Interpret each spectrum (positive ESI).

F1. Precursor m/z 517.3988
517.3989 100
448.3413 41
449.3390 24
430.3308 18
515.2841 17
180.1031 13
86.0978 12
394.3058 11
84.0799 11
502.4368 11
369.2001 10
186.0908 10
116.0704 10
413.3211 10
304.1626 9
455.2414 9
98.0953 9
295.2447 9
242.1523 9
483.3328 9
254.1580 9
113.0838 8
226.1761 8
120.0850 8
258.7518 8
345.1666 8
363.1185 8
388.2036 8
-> Neutral losses: C5H8 to 449.3390. Fragments with one fitting formula: 116.0704 C5H10NO2+. Candidate ion formulas, none certain: C31H53N2O4+ 0.13. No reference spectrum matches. tR 267 s.

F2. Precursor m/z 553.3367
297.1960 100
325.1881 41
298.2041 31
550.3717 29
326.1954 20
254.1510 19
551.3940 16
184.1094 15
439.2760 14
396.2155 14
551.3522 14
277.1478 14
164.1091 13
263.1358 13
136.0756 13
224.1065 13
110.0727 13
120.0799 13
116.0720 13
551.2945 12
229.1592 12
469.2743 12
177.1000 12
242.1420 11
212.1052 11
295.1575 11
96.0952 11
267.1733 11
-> Tentative composition C26H45N6O7+. This spectrum alone may not be enough to confirm it. tR 268 s.
Structure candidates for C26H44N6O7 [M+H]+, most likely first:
CC(C)CC(N)C(=O)N1CCCC1C(=O)NC(C(=O)N1CCCC1C(=O)NC(CCC(N)=O)C(=O)O)C(C)C 0.30
CCC(C)C(N)C(=O)N1CCCC1C(=O)NC(C(=O)N1CCCC1C(=O)NC(CCC(N)=O)C(=O)O)C(C)C (in silico) 0.04
other 0.66
Peak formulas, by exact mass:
116.0720 = C5H10NO2+
136.0756 = C8H10NO+
184.1094 = C8H14N3O2+
229.1592 = C16H21O+
254.1510 = C12H20N3O3+
263.1358 = C9H19N4O5+
267.1733 = C17H21N3+•
277.1478 = C19H19NO+•
297.1960 = C19H25N2O+
325.1881 = C15H25N4O4+

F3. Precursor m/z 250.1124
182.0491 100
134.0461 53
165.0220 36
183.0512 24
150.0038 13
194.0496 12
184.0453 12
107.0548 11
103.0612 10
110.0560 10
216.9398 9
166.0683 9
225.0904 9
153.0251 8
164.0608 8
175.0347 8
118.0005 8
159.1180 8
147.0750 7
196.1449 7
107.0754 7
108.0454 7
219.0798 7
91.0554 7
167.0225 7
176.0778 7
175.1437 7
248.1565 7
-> Tentative composition C11H16N5S+. tR 270 s.
Structure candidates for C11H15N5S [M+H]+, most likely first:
N-(3-methylbut-2-enyl)-2-methylsulfanyl-7H-purin-6-amine, CSc1nc(NCC=C(C)C)c2[nH]cnc2n1 0.37
other 0.63
Peak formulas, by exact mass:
91.0554 = C7H7+
134.0461 = C5H4N5+
166.0683 = C9H12NS+ loss of C2H4N4
182.0491 = C6H8N5S+ loss of C5H8
194.0496 = C7H8N5S+ loss of C4H8

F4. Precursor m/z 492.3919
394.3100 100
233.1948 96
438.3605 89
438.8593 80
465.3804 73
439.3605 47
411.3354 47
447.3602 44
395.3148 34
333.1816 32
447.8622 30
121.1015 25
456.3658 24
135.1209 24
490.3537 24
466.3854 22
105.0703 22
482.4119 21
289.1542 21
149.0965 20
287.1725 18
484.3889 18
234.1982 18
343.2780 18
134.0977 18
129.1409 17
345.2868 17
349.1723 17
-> Neutral losses: HCN to 465.3804, 3 H2O to 438.3605. Fragments with one fitting formula: 134.0977 C9H12N+, 121.1015 C9H13+, 105.0703 C8H9+. Formula: undetermined. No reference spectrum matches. tR 305 s.

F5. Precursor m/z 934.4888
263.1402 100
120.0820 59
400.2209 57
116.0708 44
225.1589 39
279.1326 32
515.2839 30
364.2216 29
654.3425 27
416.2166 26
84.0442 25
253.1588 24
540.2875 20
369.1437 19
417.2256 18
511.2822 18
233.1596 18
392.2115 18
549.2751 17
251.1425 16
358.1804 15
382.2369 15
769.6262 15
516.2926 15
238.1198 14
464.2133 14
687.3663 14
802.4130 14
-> Fragments with one fitting formula: 120.0820 C8H10N+, 116.0708 C5H10NO2+, 84.0442 C4H6NO+. Possible markers: 120.0820 (phenylalanine immonium), 84.0442 (glutamate or glutamine fragment). Formula: undetermined. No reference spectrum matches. tR 309 s.

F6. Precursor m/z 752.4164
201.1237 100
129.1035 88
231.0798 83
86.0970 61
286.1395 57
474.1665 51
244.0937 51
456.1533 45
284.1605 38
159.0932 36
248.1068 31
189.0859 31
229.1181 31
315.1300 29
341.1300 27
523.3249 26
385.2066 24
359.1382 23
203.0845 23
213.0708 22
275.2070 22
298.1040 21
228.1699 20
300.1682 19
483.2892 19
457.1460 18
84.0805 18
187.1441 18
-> Fragments with one fitting formula: 129.1035 C6H13N2O+, 86.0970 C5H12N+, 84.0805 C5H10N+. Possible markers: 86.0970 (leucine or isoleucine immonium), 84.0805 (lysine or pipecolate immonium). Formula: undetermined. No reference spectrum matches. tR 450 s.

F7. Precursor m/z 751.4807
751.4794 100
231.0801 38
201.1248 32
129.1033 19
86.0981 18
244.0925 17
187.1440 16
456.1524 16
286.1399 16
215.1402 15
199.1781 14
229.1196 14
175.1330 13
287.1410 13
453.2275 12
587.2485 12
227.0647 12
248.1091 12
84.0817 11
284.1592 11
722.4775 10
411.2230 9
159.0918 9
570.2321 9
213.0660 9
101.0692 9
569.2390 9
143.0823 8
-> Fragments with one fitting formula: 159.0918 C10H11N2+, 129.1033 C6H13N2O+, 84.0817 C5H10N+. Possible markers: 159.0918 (tryptophan immonium), 84.0817 (lysine or pipecolate immonium). Formula: undetermined. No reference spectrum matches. tR 485 s.

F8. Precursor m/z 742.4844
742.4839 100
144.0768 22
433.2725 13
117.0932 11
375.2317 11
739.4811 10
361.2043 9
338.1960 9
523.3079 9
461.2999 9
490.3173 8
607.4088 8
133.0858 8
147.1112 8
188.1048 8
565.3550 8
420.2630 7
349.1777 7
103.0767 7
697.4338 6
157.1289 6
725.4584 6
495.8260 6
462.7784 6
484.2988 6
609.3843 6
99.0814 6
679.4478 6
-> Neutral losses: NH3 to 725.4584. Fragments with one fitting formula: 144.0768 C5H10N3O2+, 103.0767 C5H11O2+, 99.0814 C6H11O+. Formula: undetermined. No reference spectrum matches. tR 547 s.

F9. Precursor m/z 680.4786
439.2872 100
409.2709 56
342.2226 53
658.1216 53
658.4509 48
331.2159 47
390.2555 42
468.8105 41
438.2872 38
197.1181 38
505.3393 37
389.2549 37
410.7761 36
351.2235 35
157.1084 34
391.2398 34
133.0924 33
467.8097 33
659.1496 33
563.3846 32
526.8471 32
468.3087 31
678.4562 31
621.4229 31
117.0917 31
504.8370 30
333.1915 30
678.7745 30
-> Fragments with one fitting formula: 157.1084 C6H13N4O+, 117.0917 C6H13O2+. Formula: undetermined. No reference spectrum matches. tR 612 s.

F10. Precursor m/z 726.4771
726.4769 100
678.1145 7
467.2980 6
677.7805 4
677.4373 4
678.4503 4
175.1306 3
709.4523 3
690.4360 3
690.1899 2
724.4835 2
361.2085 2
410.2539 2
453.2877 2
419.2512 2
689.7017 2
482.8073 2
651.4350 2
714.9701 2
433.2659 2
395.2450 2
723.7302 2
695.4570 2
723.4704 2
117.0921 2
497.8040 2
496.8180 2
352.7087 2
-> Neutral losses: NH3 to 709.4523. Fragments with one fitting formula: 117.0921 C6H13O2+. Formula: undetermined. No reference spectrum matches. tR 627 s.

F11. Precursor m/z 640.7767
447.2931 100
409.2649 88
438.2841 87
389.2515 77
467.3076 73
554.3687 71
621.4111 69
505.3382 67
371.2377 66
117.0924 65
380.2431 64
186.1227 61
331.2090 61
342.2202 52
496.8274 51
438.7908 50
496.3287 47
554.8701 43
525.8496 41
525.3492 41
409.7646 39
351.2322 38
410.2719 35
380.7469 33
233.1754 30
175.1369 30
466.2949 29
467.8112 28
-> Fragments with one fitting formula: 117.0924 C6H13O2+. Formula: undetermined. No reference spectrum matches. tR 635 s.

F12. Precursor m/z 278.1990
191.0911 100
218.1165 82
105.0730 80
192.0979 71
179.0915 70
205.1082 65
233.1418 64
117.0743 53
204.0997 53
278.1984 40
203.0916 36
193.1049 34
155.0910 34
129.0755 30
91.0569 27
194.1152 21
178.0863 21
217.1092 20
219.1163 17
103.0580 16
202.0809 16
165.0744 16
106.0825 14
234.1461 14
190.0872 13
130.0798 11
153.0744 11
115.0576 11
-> Neutral losses: C2H7N to 233.1418. Formula: undetermined. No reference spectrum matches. tR 686 s.

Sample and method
Sample origin: Mus musculus
Instrument: maXis
This injection: treatment: HMO in drinking water; time: day of treatment: d5; treatment stage: Treatment; material: feces; method: C18 reverse phase, positive ESI LC-MS/MS
Repository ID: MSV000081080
